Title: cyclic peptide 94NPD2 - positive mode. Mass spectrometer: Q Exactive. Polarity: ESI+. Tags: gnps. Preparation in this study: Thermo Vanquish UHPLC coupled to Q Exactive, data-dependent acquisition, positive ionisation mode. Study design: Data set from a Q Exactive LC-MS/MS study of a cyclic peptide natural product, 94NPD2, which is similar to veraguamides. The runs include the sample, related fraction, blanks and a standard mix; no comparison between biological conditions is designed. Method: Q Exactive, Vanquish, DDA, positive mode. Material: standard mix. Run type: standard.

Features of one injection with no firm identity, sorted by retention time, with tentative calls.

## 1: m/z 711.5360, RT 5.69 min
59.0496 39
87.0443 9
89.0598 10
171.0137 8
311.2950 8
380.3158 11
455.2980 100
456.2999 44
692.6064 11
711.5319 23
Small ions: 89.0598 C4H9O2+, 87.0443 C4H7O2+, 59.0496 C3H7O+.

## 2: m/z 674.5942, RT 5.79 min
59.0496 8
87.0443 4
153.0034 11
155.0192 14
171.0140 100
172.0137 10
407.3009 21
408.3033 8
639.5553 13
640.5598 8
Neutral losses: H2O + NH3 to 639.5553. Small ions: 59.0496 C3H7O+.

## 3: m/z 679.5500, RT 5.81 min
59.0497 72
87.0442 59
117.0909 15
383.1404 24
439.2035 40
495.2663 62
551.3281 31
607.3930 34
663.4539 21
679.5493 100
Small ions: 87.0442 C4H7O2+, 59.0497 C3H7O+.

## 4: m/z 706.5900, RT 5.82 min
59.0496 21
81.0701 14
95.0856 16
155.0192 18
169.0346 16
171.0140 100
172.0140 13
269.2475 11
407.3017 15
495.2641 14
Small ions: 95.0856 C7H11+, 81.0701 C6H9+, 59.0496 C3H7O+.

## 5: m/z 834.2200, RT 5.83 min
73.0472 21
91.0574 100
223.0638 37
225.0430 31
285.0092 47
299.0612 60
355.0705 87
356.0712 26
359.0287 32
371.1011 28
Reads as siloxane background ion.

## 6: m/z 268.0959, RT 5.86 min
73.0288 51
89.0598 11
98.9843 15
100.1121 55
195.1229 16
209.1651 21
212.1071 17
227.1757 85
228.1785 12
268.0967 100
Best ion formula, uncertain: C16H14NO3+. May be an in-source fragment.

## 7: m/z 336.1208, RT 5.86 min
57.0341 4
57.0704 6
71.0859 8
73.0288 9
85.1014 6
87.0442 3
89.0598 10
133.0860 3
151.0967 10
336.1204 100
C18H19NNaO4+; most likely C18H19NO4 as [M+Na]+. No structure assigned.
Candidates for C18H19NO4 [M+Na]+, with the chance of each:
- Coumarin 314, CCOC(=O)c1cc2cc3c4c(c2oc1=O)CCCN4CCC3: 0.18
- not listed: 0.82
Fragment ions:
- 336.1204 = C18H19NNaO4+ precursor
- 87.0442 = C4H7O2+
- 85.1014 = C6H13+
- 73.0288 = C3H5O2+
- 71.0859 = C5H11+
- 57.0704 = C4H9+
- 57.0341 = C3H5O+

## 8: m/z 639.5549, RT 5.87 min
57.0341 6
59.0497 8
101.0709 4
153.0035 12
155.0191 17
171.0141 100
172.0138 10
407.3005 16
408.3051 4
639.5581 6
Small ions: 59.0497 C3H7O+, 57.0341 C3H5O+.

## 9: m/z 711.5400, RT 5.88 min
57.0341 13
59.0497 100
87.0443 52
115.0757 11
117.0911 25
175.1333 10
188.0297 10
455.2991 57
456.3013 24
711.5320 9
Small ions: 87.0443 C4H7O2+, 59.0497 C3H7O+, 57.0341 C3H5O+.

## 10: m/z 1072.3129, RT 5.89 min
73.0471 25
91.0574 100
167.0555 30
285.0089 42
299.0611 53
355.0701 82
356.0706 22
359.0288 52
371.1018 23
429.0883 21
Reads as siloxane background ion.

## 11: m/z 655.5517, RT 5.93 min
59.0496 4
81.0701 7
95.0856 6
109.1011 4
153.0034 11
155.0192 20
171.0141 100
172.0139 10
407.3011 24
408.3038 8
Small ions: 95.0856 C7H11+, 81.0701 C6H9+.

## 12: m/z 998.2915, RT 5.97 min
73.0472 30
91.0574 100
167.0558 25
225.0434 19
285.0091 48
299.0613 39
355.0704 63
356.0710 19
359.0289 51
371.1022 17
Reads as siloxane background ion.

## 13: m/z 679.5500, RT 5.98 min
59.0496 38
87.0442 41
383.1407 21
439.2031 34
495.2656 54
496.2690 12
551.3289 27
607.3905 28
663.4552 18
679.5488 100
Small ions: 87.0442 C4H7O2+, 59.0496 C3H7O+.

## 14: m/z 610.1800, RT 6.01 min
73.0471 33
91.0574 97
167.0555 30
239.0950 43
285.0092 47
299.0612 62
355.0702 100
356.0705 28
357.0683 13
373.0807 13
Reads as siloxane background ion.

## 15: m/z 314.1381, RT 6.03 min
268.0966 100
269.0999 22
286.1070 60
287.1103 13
[M+H]+ of C18H19NO4, probably Coumarin 314, CCOC(=O)c1cc2cc3c4c(c2oc1=O)CCCN4CCC3. Class: Coumarins and derivatives.
Candidates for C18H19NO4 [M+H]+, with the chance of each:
- Coumarin 314, CCOC(=O)c1cc2cc3c4c(c2oc1=O)CCCN4CCC3: 0.87
- not listed: 0.13
Fragment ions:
- 286.1070 = C16H16NO4+ (C2H4 lost)
- 268.0966 = C16H14NO3+ (C2H6O lost)

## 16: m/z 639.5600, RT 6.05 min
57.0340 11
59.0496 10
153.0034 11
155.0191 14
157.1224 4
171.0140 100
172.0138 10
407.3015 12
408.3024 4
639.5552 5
Small ions: 59.0496 C3H7O+, 57.0340 C3H5O+.

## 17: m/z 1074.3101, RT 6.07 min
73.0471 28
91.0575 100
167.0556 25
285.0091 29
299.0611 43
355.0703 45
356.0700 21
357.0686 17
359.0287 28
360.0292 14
Reads as siloxane background ion.

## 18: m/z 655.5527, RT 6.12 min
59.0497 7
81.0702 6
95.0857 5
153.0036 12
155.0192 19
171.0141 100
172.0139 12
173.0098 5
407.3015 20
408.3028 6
Small ions: 95.0857 C7H11+, 81.0702 C6H9+, 59.0497 C3H7O+.

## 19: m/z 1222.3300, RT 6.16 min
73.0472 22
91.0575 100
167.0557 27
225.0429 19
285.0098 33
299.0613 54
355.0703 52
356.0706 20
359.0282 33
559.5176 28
Reads as siloxane background ion.

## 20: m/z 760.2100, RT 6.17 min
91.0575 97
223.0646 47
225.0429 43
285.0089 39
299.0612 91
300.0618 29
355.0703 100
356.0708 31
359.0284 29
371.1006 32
Reads as siloxane background ion.

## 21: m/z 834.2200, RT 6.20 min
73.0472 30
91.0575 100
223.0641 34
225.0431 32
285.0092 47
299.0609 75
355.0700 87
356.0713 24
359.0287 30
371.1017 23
Reads as siloxane background ion.

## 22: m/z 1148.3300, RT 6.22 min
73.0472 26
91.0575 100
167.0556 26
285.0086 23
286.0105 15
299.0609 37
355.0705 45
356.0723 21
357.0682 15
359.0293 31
Reads as siloxane background ion.

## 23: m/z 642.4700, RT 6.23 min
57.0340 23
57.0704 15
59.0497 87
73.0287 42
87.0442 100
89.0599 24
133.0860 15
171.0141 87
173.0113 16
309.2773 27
Small ions: 89.0599 C4H9O2+, 87.0442 C4H7O2+, 73.0287 C3H5O2+, 59.0497 C3H7O+, 57.0704 C4H9+, 57.0340 C3H5O+. Ranked ion formulas (unconfirmed): C32H69NO9P+ (score 0.10, explains 96%).

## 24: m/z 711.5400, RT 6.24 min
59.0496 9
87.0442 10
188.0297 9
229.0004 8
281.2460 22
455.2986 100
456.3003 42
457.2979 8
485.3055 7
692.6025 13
Small ions: 87.0442 C4H7O2+, 59.0496 C3H7O+.

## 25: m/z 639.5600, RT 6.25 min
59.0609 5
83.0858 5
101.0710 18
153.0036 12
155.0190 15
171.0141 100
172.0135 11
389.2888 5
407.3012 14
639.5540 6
Small ions: 101.0710 C4H9N2O+, 83.0858 C6H11+.

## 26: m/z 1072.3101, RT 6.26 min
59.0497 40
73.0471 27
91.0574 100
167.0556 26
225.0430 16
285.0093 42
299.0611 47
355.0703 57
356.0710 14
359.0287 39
Reads as siloxane background ion.

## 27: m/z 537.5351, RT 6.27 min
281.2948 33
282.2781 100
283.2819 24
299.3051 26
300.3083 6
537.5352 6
Tentatively N-[2-(hexadecanoylamino)ethyl]hexadecanamide, CCCCCCCCCCCCCCCC(=O)NCCNC(=O)CCCCCCCCCCCCCCC or a related isomer (C34H68N2O2, [M+H]+). Class: Fatty Acyls.
Candidates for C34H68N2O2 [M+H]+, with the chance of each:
- N-[2-(hexadecanoylamino)ethyl]hexadecanamide, CCCCCCCCCCCCCCCC(=O)NCCNC(=O)CCCCCCCCCCCCCCC: 0.68
- not listed: 0.32
Fragment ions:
- 537.5352 = C34H69N2O2+ precursor
- 299.3051 = C18H39N2O+
- 282.2781 = C18H36NO+
- 281.2948 = C18H37N2+

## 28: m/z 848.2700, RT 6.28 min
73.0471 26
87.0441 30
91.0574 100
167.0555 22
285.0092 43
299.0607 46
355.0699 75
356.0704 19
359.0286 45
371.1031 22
Reads as siloxane background ion.

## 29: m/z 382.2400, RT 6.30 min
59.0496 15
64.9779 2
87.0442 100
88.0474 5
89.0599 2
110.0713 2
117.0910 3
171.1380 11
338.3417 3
Small ions: 87.0442 C4H7O2+, 59.0496 C3H7O+.

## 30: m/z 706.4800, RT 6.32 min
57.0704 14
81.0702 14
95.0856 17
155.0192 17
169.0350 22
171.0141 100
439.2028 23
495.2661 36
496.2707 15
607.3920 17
Small ions: 95.0856 C7H11+, 81.0702 C6H9+, 57.0704 C4H9+.
